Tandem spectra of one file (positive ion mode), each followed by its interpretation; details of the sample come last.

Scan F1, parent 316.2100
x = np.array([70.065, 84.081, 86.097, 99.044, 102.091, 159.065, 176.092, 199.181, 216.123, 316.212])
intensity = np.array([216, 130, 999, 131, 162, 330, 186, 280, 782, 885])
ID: By mass alone: 102.091 C5H12NO+, 99.044 C5H7O2+, 86.097 C5H12N+, 84.081 C5H10N+, 70.065 C4H8N+. Possible markers: 86.097 (leucine or isoleucine immonium), 70.065 (proline immonium). No formula scored well. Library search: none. Elutes at 7.5 min.

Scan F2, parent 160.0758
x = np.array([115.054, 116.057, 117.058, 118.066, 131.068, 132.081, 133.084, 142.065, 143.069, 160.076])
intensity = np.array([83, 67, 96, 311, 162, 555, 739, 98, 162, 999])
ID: Ion C10H10NO+, likely [M+H]+ of C10H9NO; structure open. Elutes at 7.5 min.
Peaks: 115.054: C9H7+ loss of CH3NO; 117.058: C8H7N+•; 118.066: C8H8N+ loss of C2H2O; 132.081: C9H10N+ loss of CO; 142.065: C10H8N+ loss of H2O; 160.076: precursor

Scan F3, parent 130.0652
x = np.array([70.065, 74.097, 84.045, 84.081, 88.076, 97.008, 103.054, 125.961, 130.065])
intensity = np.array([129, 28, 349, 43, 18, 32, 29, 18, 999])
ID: The ion is C9H8N+. A better scan would help confirm this. Elutes at 7.5 min.

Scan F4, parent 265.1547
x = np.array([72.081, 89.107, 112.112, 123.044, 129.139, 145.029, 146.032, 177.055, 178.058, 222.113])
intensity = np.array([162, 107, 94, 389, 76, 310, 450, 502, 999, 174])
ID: Tentatively Feruloylputrescine, COc1cc(C=CC(=O)NCCCCN)ccc1O (C14H20N2O3, [M+H]+). Elutes at 7.4 min.
Peaks: 72.081: C4H10N+; 89.107: C4H13N2+; 112.112: C7H14N+; 123.044: C7H7O2+; 129.139: C7H17N2+; 145.029: C9H5O2+; 177.055: C10H9O3+ loss of C4H12N2; 222.113: C12H16NO3+ loss of C2H5N
Chance of each structure for C14H20N2O3 [M+H]+: Feruloylputrescine, COc1cc(C=CC(=O)NCCCCN)ccc1O 0.61; COc1ccc(C=CC(=O)NCCCCN)cc1O 0.04; something else 0.35

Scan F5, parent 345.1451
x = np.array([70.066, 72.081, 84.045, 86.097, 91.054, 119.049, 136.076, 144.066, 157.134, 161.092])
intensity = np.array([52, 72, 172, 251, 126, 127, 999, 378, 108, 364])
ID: Likely Tyr-Tyr, NC(Cc1ccc(O)cc1)C(=O)NC(Cc1ccc(O)cc1)C(=O)O or a close isomer (C18H20N2O5, [M+H]+). Elutes at 7.5 min.
Peaks: 70.066: C4H8N+; 72.081: C4H10N+; 84.045: C4H6NO+; 86.097: C5H12N+; 91.054: C7H7+; 119.049: C8H7O+; 136.076: C8H10NO+; 144.066: C6H10NO3+; 161.092: C6H13N2O3+
Chance of each structure for C18H20N2O5 [M+H]+: Tyr-Tyr, NC(Cc1ccc(O)cc1)C(=O)NC(Cc1ccc(O)cc1)C(=O)O 0.90; something else 0.10

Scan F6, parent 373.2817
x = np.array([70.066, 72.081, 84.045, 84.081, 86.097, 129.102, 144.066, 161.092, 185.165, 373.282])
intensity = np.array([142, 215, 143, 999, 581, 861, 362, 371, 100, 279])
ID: [M+H]+ of C18H36N4O4; a weak lead is Leu-Lys-Leu, CC(C)CC(N)C(=O)NC(CCCCN)C(=O)NC(CC(C)C)C(=O)O or something close to it. Elutes at 7.6 min.
Peaks: 70.066: C4H8N+; 72.081: C4H10N+; 84.045: C4H6NO+; 84.081: C5H10N+; 86.097: C5H12N+; 129.102: C6H13N2O+; 144.066: C6H10NO3+; 161.092: C6H13N2O3+; 185.165: C10H21N2O+; 373.282: precursor

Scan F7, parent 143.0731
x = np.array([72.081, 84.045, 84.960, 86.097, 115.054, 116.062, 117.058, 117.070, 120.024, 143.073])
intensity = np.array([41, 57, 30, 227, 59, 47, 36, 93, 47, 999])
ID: Precursor loses HCN to 116.062. By mass alone: 115.054 C9H7+. No formula scored well. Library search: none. Elutes at 7.5 min.

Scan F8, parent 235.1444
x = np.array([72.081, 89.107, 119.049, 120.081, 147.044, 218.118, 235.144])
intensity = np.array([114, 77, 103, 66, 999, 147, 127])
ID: Likely Coumaroyl putrescin, NCCCCNC(=O)C=Cc1ccc(O)cc1 or a close isomer (C13H18N2O2, [M+H]+). Elutes at 7.6 min.
Peaks: 72.081: C4H10N+; 89.107: C4H13N2+; 119.049: C8H7O+; 120.081: C8H10N+; 147.044: C9H7O2+ loss of C4H12N2; 218.118: C13H16NO2+ loss of NH3; 235.144: precursor
Chance of each structure for C13H18N2O2 [M+H]+: Coumaroyl putrescin, NCCCCNC(=O)C=Cc1ccc(O)cc1 0.45; something else 0.55

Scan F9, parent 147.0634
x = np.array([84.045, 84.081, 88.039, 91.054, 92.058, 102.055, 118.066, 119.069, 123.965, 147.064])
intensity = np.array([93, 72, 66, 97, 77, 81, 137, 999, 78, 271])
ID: The ion is C9H8NO+. The selected precursor is its M+1 isotope peak. Elutes at 7.5 min.

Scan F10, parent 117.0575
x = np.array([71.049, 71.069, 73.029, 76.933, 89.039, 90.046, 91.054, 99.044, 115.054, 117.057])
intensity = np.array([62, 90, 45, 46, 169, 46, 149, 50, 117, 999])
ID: Precursor loses HCN to 90.046. By mass alone: 89.039 C7H5+. No formula scored well. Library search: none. Elutes at 7.5 min.

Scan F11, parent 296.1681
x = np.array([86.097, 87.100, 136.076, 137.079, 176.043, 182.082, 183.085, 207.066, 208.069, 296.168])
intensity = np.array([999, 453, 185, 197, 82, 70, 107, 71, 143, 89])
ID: Tentative composition C15H23N2O4+. The selected precursor is its M+1 isotope peak. Elutes at 7.5 min.

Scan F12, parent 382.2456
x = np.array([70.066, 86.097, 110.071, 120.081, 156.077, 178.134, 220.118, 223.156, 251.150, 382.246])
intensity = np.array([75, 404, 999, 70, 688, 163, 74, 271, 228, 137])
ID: [M+H]+ of C18H31N5O4; a weak lead is CCC(C)C(NC(=O)C(N)CC(C)C)C(=O)NC(Cc1cnc[nH]1)C(=O)O or something close to it. Elutes at 7.6 min.
Peaks: 70.066: C4H8N+; 86.097: C5H12N+; 110.071: C5H8N3+; 120.081: C8H10N+; 156.077: C6H10N3O2+; 178.134: C10H16N3+; 223.156: C11H19N4O+; 251.150: C12H19N4O2+; 382.246: precursor

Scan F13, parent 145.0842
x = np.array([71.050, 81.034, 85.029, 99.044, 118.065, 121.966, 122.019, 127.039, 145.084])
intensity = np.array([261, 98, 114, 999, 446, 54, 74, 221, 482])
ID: Tentative composition C10H10N+. The selected precursor is its M+1 isotope peak. Elutes at 7.5 min.

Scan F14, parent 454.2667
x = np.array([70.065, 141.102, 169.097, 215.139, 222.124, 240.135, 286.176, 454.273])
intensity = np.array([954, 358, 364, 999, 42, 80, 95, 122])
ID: Likely CC(N)C(=O)N1CCCC1C(=O)NC(C)C(=O)N1CCCC1C(=O)NC(C(=O)O)C(C)C or a close isomer (C21H35N5O6, [M+H]+). Elutes at 7.5 min.
Peaks: 70.065: C4H8N+; 141.102: C7H13N2O+; 169.097: C8H13N2O2+; 215.139: C10H19N2O3+; 222.124: C11H16N3O2+; 240.135: C11H18N3O3+; 286.176: C13H24N3O4+
Chance of each structure for C21H35N5O6 [M+H]+: CC(N)C(=O)N1CCCC1C(=O)NC(C)C(=O)N1CCCC1C(=O)NC(C(=O)O)C(C)C 0.75; something else 0.25

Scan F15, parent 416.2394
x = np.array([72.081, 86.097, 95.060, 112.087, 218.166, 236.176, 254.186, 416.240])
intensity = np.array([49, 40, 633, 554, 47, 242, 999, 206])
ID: Ion C19H34N3O7+, likely [M+H]+ of C19H33N3O7; structure open. Elutes at 7.4 min.
Peaks: 72.081: C4H10N+; 86.097: C5H12N+; 95.060: C5H7N2+; 112.087: C5H10N3+; 218.166: C13H20N3+; 236.176: C13H22N3O+; 254.186: C13H24N3O2+; 416.240: precursor

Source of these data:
Source: Solanum lycopersicum
MS platform: Q Exactive
Sample metadata: extract: methanol-water (1:1); method: Scherzo column, positive ESI, Q Exactive; material: Seed
Data set: Tomato Endophyte Positive Mode
Keywords: Tomato, Endophyte
